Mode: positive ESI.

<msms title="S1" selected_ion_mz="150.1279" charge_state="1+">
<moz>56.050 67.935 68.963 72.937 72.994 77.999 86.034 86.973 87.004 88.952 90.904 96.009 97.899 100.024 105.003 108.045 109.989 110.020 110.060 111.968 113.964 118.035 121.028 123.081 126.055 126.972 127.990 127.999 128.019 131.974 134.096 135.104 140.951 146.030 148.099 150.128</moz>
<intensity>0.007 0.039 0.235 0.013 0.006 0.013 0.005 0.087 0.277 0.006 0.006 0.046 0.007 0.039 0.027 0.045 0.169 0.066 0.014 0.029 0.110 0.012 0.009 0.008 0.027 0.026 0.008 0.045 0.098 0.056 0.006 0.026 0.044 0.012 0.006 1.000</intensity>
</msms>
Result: Tentative composition C10H16N+. The call may need more than this one scan. tR 773 s.

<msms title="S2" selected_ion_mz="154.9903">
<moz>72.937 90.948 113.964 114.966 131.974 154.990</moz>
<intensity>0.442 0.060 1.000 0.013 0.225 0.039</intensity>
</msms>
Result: Likely inorganic or metal-containing ion. Confidence 0.80. tR 773 s.

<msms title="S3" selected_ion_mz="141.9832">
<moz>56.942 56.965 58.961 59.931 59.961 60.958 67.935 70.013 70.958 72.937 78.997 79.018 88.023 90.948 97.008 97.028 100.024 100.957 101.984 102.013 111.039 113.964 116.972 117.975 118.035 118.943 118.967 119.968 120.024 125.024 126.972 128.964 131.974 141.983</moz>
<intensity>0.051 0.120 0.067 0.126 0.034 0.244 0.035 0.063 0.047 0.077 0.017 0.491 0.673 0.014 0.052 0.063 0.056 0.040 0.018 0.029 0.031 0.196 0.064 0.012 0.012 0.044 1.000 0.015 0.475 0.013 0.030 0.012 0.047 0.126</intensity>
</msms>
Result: Likely inorganic or metal-containing ion. A better scan would help confirm this. Confidence 0.78. tR 773 s.

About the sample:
MS platform: Q Exactive
Method: LC-MS/MS, Q Exactive, DDA
Run type: blank
Data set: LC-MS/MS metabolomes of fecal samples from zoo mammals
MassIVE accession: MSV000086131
